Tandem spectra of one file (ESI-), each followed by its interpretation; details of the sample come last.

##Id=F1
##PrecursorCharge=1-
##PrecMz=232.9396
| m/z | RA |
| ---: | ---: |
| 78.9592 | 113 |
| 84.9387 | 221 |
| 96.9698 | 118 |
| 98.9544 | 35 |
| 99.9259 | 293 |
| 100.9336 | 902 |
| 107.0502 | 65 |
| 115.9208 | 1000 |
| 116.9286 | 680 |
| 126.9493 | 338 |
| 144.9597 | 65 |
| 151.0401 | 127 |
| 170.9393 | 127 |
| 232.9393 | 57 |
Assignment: Reads as inorganic or metal-containing ion. Retention 618 s. Energy setting: 40.

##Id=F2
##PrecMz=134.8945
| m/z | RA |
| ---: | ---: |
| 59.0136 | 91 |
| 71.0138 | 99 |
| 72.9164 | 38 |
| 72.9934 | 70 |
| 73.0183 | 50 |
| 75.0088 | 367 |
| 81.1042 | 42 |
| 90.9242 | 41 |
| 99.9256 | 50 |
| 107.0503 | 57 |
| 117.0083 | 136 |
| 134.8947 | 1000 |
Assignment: Not annotated. The spectrum may be mixed. Retention 618 s. Energy setting: 40.

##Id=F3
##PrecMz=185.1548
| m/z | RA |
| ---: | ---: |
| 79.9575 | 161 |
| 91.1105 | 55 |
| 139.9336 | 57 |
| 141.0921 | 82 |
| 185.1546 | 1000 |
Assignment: C11H21O2-; most likely C11H22O2 as [M-H]-. No structure assigned. Retention 619 s. Energy setting: 40.

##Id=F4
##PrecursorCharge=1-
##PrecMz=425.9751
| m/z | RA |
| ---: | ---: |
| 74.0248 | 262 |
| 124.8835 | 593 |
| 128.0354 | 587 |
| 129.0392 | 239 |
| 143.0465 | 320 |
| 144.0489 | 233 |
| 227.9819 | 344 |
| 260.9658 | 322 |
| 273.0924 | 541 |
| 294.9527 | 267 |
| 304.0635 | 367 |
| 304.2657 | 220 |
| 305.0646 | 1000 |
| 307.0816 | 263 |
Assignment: Unknown. The spectrum may be mixed. Retention 620 s. Energy setting: 40.

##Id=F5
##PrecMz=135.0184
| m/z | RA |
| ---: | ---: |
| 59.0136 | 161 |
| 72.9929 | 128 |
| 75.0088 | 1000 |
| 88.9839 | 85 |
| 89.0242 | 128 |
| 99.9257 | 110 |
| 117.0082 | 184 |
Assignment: Not annotated. The spectrum may be mixed. Retention 620 s. Energy setting: 40.

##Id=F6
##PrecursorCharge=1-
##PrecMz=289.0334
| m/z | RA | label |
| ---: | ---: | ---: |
| 78.9590 | 415 | O3P- |
| 82.9704 | 21 |  |
| 96.9697 | 1000 | H2O4P- (loss of C7H12O6) |
| 102.1032 | 22 |  |
| 138.9808 | 38 |  |
| 148.0191 | 22 |  |
| 199.0021 | 80 | C4H8O7P- (loss of C3H6O3) |
| 289.0327 | 129 | C7H14O10P- (precursor) |
Assignment: Tentatively Sedoheptulose 7-phosphate, O=C(CO)C(O)C(O)C(O)C(O)COP(=O)(O)O (C7H15O10P, [M-H]-). Likely class: Organooxygen compounds. Retention 621 s. Energy setting: 40.
Ranked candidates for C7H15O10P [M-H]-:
0.56 Sedoheptulose 7-phosphate, O=C(CO)C(O)C(O)C(O)C(O)COP(=O)(O)O
0.05 O=P(O)(O)OCC1OC(O)(CO)C(O)C(O)C1O
0.39 something else

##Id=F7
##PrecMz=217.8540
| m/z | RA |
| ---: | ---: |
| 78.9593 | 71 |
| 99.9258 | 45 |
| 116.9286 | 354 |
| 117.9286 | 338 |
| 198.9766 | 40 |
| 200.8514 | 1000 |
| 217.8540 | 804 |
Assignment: Reads as inorganic or metal-containing ion. Retention 621 s. Energy setting: 40.

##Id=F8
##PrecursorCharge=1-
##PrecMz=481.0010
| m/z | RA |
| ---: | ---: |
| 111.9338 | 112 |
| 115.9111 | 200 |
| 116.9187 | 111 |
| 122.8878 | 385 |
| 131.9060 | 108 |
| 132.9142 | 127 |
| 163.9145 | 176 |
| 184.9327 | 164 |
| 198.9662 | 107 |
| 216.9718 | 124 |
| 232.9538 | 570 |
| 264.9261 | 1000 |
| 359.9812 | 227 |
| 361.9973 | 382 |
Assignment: Reads as inorganic or metal-containing ion. Retention 622 s. Energy setting: 40.

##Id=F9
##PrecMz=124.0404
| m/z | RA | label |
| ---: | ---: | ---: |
| 50.0402 | 148 |  |
| 64.9432 | 216 |  |
| 76.9645 | 156 |  |
| 94.0297 | 344 | C5H4NO- (loss of CH2O) |
| 96.0452 | 224 | C5H6NO- (loss of CO) |
| 124.0403 | 1000 | C6H6NO2- (precursor) |
Assignment: C6H6NO2-; most likely C6H7NO2 as [M-H]-. No structure assigned. Retention 622 s. Energy setting: 40.
Ranked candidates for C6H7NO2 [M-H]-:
0.29 6-(hydroxymethyl)pyridin-3-ol, OCc1ccc(O)cn1
0.71 something else

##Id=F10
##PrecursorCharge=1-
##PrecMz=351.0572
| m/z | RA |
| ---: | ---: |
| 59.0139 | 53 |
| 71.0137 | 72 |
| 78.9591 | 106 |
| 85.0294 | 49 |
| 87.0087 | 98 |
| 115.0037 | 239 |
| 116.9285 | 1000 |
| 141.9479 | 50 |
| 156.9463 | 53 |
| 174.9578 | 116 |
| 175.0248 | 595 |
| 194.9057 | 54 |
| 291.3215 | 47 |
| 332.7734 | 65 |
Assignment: Ion formula C12H15O12-; adduct and structure open. Some main peaks are unassigned, so the spectrum may be mixed. The spectrum may be mixed. Retention 622 s. Energy setting: 40.

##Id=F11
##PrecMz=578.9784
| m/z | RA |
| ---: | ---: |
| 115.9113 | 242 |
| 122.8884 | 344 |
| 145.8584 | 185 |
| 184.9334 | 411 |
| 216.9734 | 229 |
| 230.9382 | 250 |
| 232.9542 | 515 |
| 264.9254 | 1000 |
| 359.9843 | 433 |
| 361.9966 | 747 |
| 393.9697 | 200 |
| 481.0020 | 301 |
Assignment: Reads as inorganic or metal-containing ion. Retention 623 s. Energy setting: 40.

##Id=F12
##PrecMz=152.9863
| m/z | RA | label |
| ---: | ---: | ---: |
| 71.0137 | 122 | C3H3O2- (loss of H2O3S) |
| 77.0996 | 31 |  |
| 78.9592 | 159 |  |
| 79.9569 | 33 |  |
| 80.9652 | 1000 | HO3S- (loss of C3H4O2) |
| 90.9236 | 229 |  |
| 108.9344 | 178 |  |
| 125.0966 | 40 |  |
| 152.9863 | 483 | C3H5O5S- (precursor) |
Assignment: Ion formula probably C3H5O5S-. This scan alone may not settle the call. Retention 625 s. Energy setting: 40.
Ranked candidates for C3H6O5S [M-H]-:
0.14 3-Sulfopropanoic acid, O=C(O)CCS(=O)(=O)O
0.03 1,1-dihydroxyprop-2-ene-1-sulfonic acid, C=CC(O)(O)S(=O)(=O)O
0.83 something else

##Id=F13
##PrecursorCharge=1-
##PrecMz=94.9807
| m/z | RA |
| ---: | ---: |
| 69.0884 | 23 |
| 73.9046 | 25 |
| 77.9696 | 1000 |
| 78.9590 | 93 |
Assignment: Reads as inorganic or metal-containing ion. Retention 628 s. Energy setting: 40.

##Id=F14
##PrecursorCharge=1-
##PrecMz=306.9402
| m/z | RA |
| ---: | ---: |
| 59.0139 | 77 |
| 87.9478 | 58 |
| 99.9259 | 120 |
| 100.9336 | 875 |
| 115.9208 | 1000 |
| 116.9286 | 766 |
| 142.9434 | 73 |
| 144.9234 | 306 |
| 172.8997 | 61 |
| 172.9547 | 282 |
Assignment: Reads as inorganic or metal-containing ion. Retention 629 s. Energy setting: 40.

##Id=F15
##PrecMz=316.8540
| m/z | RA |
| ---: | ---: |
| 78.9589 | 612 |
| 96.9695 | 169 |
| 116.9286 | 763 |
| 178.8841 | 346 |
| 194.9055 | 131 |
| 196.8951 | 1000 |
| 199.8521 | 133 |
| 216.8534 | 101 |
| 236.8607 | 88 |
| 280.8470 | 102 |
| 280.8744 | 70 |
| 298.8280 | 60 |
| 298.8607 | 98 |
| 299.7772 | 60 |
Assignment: Reads as inorganic or metal-containing ion. Retention 629 s. Energy setting: 40.

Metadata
Acquired on: Thermo Q Exactive HF-X Orbitrap
Run details: run type: pooled QC; method: negative ion data-dependent MS/MS; material: Blood (serum); chromatography: HILIC; SeQuant ZIC- pHILIC (150 x 2.1mm,5um)
Data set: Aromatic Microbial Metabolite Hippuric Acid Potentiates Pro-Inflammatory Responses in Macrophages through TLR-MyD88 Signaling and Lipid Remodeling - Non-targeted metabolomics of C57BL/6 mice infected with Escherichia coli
